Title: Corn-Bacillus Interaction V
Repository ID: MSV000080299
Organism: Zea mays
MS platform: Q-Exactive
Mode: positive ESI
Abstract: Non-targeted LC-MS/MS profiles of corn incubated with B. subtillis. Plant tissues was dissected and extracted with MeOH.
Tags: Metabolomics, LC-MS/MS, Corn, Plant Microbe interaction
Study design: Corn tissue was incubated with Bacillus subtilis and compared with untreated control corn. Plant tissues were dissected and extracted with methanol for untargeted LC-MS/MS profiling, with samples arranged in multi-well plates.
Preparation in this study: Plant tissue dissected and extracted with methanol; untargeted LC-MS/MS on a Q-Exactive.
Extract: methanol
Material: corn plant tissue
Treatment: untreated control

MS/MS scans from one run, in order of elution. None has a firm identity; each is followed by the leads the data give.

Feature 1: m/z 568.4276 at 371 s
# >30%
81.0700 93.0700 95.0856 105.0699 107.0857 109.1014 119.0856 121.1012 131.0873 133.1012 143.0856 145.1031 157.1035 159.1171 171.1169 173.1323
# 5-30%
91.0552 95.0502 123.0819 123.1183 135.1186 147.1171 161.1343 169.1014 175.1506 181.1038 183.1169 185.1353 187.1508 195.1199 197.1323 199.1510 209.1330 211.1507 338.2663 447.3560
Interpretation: Small ions: 173.1323 C13H17+, 171.1169 C13H15+, 169.1014 C13H13+, 159.1171 C12H15+, 147.1171 C11H15+, 143.0856 C11H11+, 133.1012 C10H13+, 119.0856 C9H11+, 109.1014 C8H13+, 107.0857 C8H11+, 105.0699 C8H9+, 95.0856 C7H11+, 93.0700 C7H9+, 81.0700 C6H9+.

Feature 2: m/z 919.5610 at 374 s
# >30%
581.2397 [C33H33N4O6+] 582.2432 599.2499 [C33H35N4O7+]
# 5-30%
497.2607 503.2444 504.2480 [C29H34N3O5+] 505.2593 511.2390 [C35H31N2O2+] 522.2651 [C34H36NO4+] 525.2241 [C28H33N2O8+] 539.2268 549.2418 [C34H33N2O5+] 552.2800 553.2746 [C39H37O3+] 565.2466 [C33H33N4O5+] 566.2485 [C30H36N3O8+] 567.2438 [C29H35N4O8+] 571.2569 579.2616 [C34H35N4O5+] 580.2633 [C31H38N3O8+] 583.2578 [C33H35N4O6+] 600.2532 607.2565 [C35H35N4O6+] 608.2591 609.2570 [C36H37N2O7+] 639.2961 [C39H43O8+] 640.2845 641.2823 642.2904 643.2838 859.5399 [C53H71N4O6+] 860.5408 [C53H72N4O6+•] 877.5424 878.5509 886.5604 887.5552
Interpretation: Best ion formula, uncertain: C55H75N4O8+. A better scan would help confirm this.

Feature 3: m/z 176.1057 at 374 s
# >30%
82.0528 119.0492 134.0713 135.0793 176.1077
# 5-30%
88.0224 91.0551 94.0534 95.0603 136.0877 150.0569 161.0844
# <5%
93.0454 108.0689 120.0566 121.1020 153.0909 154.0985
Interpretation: Small ions: 134.0713 C7H8N3+.

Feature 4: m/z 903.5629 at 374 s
# >30%
503.2441 537.2501 [C32H33N4O4+] 538.2566 565.2457 [C33H33N4O5+] 583.2549 [C33H35N4O6+] 625.2670 [C35H37N4O7+] 626.2719 903.5657 [C55H75N4O7+ (precursor)]
# 5-30%
451.2213 465.2372 466.2432 488.2261 493.2654 504.2464 521.2556 522.2668 523.2335 [C31H31N4O4+] 539.2612 547.2339 [C33H31N4O4+] 548.2493 551.2292 [C32H31N4O5+] 552.2429 555.2606 [C32H35N4O5+] 556.2681 [C34H38NO6+] 566.2485 581.2797 [C36H39NO6+•] 584.2598 593.2396 [C34H33N4O6+] 607.2542 [C35H35N4O6+] 608.2592 624.2556 [C35H36N4O7+•] 627.2863 861.5532 [C53H73N4O6+] 862.5715 885.5464 886.5524
Interpretation: Best ion formula, uncertain: C55H75N4O7+. A better scan would help confirm this.

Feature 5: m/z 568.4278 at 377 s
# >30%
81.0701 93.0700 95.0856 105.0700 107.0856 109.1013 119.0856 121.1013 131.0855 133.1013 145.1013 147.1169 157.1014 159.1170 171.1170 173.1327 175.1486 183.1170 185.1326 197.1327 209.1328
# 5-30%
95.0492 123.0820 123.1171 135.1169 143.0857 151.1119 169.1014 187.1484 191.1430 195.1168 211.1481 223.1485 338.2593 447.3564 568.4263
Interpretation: Small ions: 173.1327 C13H17+, 171.1170 C13H15+, 169.1014 C13H13+, 159.1170 C12H15+, 157.1014 C12H13+, 151.1119 C10H15O+, 147.1169 C11H15+, 145.1013 C11H13+, 143.0857 C11H11+, 135.1169 C10H15+, 133.1013 C10H13+, 131.0855 C10H11+, 123.1171 C9H15+, 119.0856 C9H11+, 109.1013 C8H13+, 107.0856 C8H11+, 105.0700 C8H9+, 95.0856 C7H11+, 93.0700 C7H9+, 81.0701 C6H9+. Formula candidates: C36H59NO2P+, score 0.13.

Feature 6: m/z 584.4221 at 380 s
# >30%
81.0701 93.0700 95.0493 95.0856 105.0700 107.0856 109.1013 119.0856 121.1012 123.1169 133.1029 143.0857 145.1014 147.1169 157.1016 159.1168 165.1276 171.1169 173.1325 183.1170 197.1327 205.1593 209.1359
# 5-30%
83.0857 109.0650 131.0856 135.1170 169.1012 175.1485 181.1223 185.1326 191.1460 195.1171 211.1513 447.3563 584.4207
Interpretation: Small ions: 173.1325 C13H17+, 171.1169 C13H15+, 169.1012 C13H13+, 165.1276 C11H17O+, 159.1168 C12H15+, 157.1016 C12H13+, 147.1169 C11H15+, 145.1014 C11H13+, 143.0857 C11H11+, 135.1170 C10H15+, 131.0856 C10H11+, 123.1169 C9H15+, 119.0856 C9H11+, 109.1013 C8H13+, 109.0650 C7H9O+, 107.0856 C8H11+, 105.0700 C8H9+, 95.0856 C7H11+, 95.0493 C6H7O+, 93.0700 C7H9+, 83.0857 C6H11+, 81.0701 C6H9+. Formula candidates: C38H54N3O2+, score 0.09.

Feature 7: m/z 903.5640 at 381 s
# >30%
565.2454 [C33H33N4O5+] 566.2488 625.2652 [C35H37N4O7+] 626.2693 903.5630 [C55H75N4O7+ (precursor)]
# 5-30%
451.2220 [C26H31N2O5+] 465.2326 491.2178 [C28H31N2O6+] 495.2425 [C35H31N2O+] 503.2473 [C32H31N4O2+] 504.2573 537.2521 [C32H33N4O4+] 538.2573 539.2693 [C37H35N2O2+] 549.2512 [C33H33N4O4+] 551.2406 [C35H35O6+] 555.2720 [C35H39O6+] 567.2540 581.2567 [C36H37O7+] 582.2559 583.2555 [C33H35N4O6+] 584.2543 593.2559 [C37H37O7+] 597.2865 [C37H41O7+] 607.2655 624.2611 [C35H36N4O7+•] 627.2814 [C35H39N4O7+] 675.3284 736.5494 861.5610 885.5746
# <5%
523.2426 547.2429 [C31H35N2O7+] 552.2360 [C34H34NO6+] 594.2537 625.1693
Interpretation: Ion C55H75N4O7+, likely [M+H]+ of C55H74N4O7; structure open. Likely class: Tetrapyrroles and derivatives.
Possible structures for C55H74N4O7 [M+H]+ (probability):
C=Cc1c(C)c2cc3nc(c4c5nc(cc6[nH]c(cc1[nH]2)c(C)c6CC)C(C)=C5C(=O)OC4(O)C(=O)OC)C(CCC(=O)OCC=C(C)CCCC(C)CCCC(C)CCCC(C)C)C3C, p=14%
not listed, p=86%

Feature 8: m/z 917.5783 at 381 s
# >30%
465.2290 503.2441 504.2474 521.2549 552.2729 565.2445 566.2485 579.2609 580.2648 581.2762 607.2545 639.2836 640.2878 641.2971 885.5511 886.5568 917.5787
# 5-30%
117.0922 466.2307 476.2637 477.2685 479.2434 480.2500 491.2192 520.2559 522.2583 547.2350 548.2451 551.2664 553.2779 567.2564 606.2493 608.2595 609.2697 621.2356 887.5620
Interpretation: Losses from the precursor: CH4O to 885.5511.

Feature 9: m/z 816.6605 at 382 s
# >30%
262.2527 [C18H32N+] 280.2630 [C18H34NO+] 636.5933 [C40H78NO4+] 637.5967
# 5-30%
79.0551 [C6H7+] 81.0702 [C6H9+] 83.0865 [C6H11+] 93.0699 [C7H9+] 95.0856 [C7H11+] 97.1021 [C7H13+] 102.0687 107.0855 [C8H11+] 109.1012 [C8H13+] 117.0911 [C6H13O2+] 119.0871 121.1013 124.0822 133.1013 [C10H13+] 135.1185 146.0939 147.1190 151.0776 237.1154 245.2300 263.2400 263.2619 281.2669 283.1170 [C14H19O6+] 298.2740 [C18H36NO2+] 356.3525 [C22H46NO2+] 508.2185 618.5819 [C40H76NO3+] 619.5880 638.5969 654.6035 [C40H80NO5+] 655.6082
Interpretation: Ion C46H90NO10+, likely [M+H]+ of C46H89NO10; structure open.

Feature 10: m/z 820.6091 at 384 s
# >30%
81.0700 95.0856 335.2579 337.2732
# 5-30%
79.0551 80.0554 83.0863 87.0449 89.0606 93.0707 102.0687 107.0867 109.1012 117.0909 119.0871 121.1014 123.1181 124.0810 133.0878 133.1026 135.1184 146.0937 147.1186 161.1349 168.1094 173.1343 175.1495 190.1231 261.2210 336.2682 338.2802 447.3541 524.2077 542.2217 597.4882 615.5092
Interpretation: Small ions: 109.1012 C8H13+, 95.0856 C7H11+, 93.0707 C7H9+, 89.0606 C4H9O2+, 87.0449 C4H7O2+, 83.0863 C6H11+, 81.0700 C6H9+, 79.0551 C6H7+. Often a marker: 89.0606 (polyethylene glycol unit); isomers are possible.

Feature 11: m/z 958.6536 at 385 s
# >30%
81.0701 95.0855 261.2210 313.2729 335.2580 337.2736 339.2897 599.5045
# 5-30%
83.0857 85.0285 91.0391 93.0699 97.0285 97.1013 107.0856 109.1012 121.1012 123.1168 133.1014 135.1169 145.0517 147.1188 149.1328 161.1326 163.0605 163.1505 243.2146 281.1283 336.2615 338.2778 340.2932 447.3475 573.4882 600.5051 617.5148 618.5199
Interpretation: Small ions: 161.1326 C12H17+, 149.1328 C11H17+, 135.1169 C10H15+, 133.1014 C10H13+, 123.1168 C9H15+, 109.1012 C8H13+, 107.0856 C8H11+, 97.1013 C7H13+, 97.0285 C5H5O2+, 95.0855 C7H11+, 93.0699 C7H9+, 91.0391 C3H7O3+, 85.0285 C4H5O2+, 83.0857 C6H11+, 81.0701 C6H9+.

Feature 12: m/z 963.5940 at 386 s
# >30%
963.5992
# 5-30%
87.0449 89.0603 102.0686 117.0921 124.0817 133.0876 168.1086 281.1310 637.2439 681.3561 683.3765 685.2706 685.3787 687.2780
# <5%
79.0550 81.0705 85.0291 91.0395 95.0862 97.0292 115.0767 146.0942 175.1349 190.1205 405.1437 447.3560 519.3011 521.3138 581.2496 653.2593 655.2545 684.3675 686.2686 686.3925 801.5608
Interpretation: Best ion formula, uncertain: C48H85N2O17+. What was isolated is the M+2 isotope of that ion.

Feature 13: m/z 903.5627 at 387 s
# >30%
503.2447 537.2509 [C32H33N4O4+] 538.2568 550.2178 565.2452 [C33H33N4O5+] 581.2391 [C33H33N4O6+] 582.2435 607.2545 [C35H35N4O6+] 625.2668 [C35H37N4O7+] 626.2675 903.5598 [C55H75N4O7+ (precursor)]
# 5-30%
450.2113 465.2342 473.2416 504.2526 [C34H34NO3+] 518.2037 [C29H30N2O7+•] 521.2658 [C30H37N2O6+] 523.2455 539.2657 [C32H35N4O4+] 547.2458 548.2488 549.2308 551.2406 [C35H35O6+] 555.2666 [C37H35N2O3+] 564.2772 [C36H38NO5+] 566.2617 583.2540 [C33H35N4O6+] 591.2738 [C38H39O6+] 592.2765 593.2451 594.2554 608.2712 609.2798 861.5694 885.5684 886.5758
Interpretation: Best ion formula, uncertain: C55H75N4O7+. A better scan would help confirm this.
Possible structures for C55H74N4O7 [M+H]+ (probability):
C=Cc1c(C)c2cc3nc(c4c5nc(cc6[nH]c(cc1[nH]2)c(C)c6CC)C(C)=C5C(=O)OC4(O)C(=O)OC)C(CCC(=O)OCC=C(C)CCCC(C)CCCC(C)CCCC(C)C)C3C, p=10%
not listed, p=90%

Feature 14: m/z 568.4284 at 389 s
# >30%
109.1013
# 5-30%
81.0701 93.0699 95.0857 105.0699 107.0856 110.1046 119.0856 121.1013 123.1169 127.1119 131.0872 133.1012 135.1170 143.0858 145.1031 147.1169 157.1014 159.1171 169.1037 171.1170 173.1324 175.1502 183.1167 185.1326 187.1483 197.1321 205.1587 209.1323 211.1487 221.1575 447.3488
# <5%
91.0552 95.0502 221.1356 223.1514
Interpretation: Small ions: 173.1324 C13H17+, 171.1170 C13H15+, 159.1171 C12H15+, 157.1014 C12H13+, 147.1169 C11H15+, 143.0858 C11H11+, 135.1170 C10H15+, 133.1012 C10H13+, 127.1119 C8H15O+, 123.1169 C9H15+, 119.0856 C9H11+, 109.1013 C8H13+, 107.0856 C8H11+, 105.0699 C8H9+, 95.0857 C7H11+, 93.0699 C7H9+, 81.0701 C6H9+.

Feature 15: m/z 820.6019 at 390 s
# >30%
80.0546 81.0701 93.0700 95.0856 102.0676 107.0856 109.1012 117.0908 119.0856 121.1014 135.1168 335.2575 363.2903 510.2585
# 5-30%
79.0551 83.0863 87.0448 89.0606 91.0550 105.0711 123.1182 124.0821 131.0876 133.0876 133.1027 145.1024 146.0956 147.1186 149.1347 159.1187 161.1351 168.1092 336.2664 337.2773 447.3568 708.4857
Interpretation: Small ions: 135.1168 C10H15+, 119.0856 C9H11+, 109.1012 C8H13+, 107.0856 C8H11+, 95.0856 C7H11+, 93.0700 C7H9+, 91.0550 C7H7+, 89.0606 C4H9O2+, 87.0448 C4H7O2+, 83.0863 C6H11+, 81.0701 C6H9+, 79.0551 C6H7+. Often a marker: 91.0550 (benzyl or tropylium), 89.0606 (polyethylene glycol unit); isomers are possible.

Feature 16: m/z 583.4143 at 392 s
# >30%
81.0701 [C6H9+] 93.0700 [C7H9+] 95.0492 [C6H7O+] 95.0855 [C7H11+] 105.0699 [C8H9+] 107.0856 [C8H11+] 109.0650 [C7H9O+] 109.1012 [C8H13+] 119.0857 [C9H11+] 121.1013 123.1168 [C9H15+] 131.0857 [C10H11+] 133.1012 [C10H13+] 145.1012 [C11H13+] 147.1171 [C11H15+] 157.1016 [C12H13+] 159.1168 [C12H15+] 165.1275 [C11H17O+] 171.1170 [C13H15+] 205.1588 [C14H21O+]
# 5-30%
83.0857 [C6H11+] 91.0543 [C7H7+] 99.0442 [C5H7O2+] 123.0804 [C8H11O+] 135.0804 [C9H11O+] 135.1168 [C10H15+] 143.0855 [C11H11+] 169.1011 [C13H13+] 173.1323 [C13H17+] 183.1169 [C14H15+] 191.1431 [C13H19O+] 195.1169 [C15H15+] 197.1327 [C15H17+] 209.1352 282.2791 583.4164 [C40H55O3+ (precursor)]
Interpretation: Ion C40H55O3+, likely [M+H]+ of C40H54O3; structure open. Likely class: Prenol lipids. A better scan would help confirm this.
